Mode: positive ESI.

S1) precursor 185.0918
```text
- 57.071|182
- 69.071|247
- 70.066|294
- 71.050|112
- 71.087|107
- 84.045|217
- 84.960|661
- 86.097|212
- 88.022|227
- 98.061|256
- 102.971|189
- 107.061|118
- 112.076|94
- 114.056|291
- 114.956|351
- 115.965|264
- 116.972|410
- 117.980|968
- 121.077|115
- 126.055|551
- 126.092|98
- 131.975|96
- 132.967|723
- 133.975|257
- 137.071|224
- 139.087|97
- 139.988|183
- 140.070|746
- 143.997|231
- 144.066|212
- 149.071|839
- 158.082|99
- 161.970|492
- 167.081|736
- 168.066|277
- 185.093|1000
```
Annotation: Tentative composition C8H13N2O3+. (p = 0.77) The spectrum may be mixed. Retention 210 s. Collision energy 30.
Fragment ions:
185.093 precursor
168.066 C8H10NO3+ (loss of NH3)
167.081 C8H11N2O2+ (loss of H2O)
158.082 C7H12NO3+ (loss of HCN)
149.071 C8H9N2O+ (loss of 2 H2O)
144.066 C6H10NO3+ (loss of C2H3N)
140.070 C7H10NO2+ (loss of CH3NO)
139.087 C7H11N2O+ (loss of CH2O2)
137.071 C7H9N2O+ (loss of CH4O2)
126.092 C7H12NO+ (loss of CHNO2)
126.055 C6H8NO2+ (loss of C2H5NO)
121.077 C7H9N2+ (loss of CH2O2 + H2O)
114.056 C5H8NO2+ (loss of C3H5NO)
112.076 C6H10NO+ (loss of C2H3NO2)
107.061 C6H7N2+ (loss of C2H6O3)
98.061 C5H8NO+ (loss of C3H5NO2)
86.097 C5H12N+ (loss of C3HNO3)
84.045 C4H6NO+
71.087 C5H11+
71.050 C4H7O+
70.066 C4H8N+
69.071 C5H9+
57.071 C4H9+

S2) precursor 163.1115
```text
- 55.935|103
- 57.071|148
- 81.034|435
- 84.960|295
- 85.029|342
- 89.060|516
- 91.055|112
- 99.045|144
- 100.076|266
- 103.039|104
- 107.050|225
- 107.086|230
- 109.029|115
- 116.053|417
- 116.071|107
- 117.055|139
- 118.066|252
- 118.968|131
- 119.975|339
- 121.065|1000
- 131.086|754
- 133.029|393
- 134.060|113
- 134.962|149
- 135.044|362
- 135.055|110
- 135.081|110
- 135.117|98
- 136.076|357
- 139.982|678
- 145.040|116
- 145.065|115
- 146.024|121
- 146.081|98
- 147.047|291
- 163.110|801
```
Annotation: Tentative composition C11H15O+. The spectrum may be mixed. Retention 210 s. Collision energy 30.

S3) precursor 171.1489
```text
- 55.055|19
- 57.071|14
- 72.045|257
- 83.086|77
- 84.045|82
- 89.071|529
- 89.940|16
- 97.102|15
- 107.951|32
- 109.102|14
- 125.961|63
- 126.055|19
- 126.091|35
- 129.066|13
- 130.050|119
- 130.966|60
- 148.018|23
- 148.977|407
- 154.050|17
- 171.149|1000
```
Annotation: Tentative composition C9H19N2O+. (p = 0.66). Retention 211 s. Collision energy 30.
Structure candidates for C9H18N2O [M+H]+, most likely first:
3-Cyclohexyl-1,1-dimethylurea, CN(C)C(=O)NC1CCCCC1 40%
not listed 60%
Fragment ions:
171.149 precursor
126.091 C7H12NO+ (loss of C2H7N)
89.071 C3H9N2O+ (loss of C6H10)
84.045 C4H6NO+ (loss of C5H13N)
83.086 C6H11+ (loss of C3H8N2O)
72.045 C3H6NO+ (loss of C6H13N)

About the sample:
Sample origin: Mus musculus
Mass spectrometer: Thermo Q Exactive Orbitrap
This injection: method: positive mode; material: kidney; treatment: unilateral ischemia-reperfusion (UIR); time: day 21 after surgery; strain: C57BL/6; fg-4592(10 mg/kg): 10
Project: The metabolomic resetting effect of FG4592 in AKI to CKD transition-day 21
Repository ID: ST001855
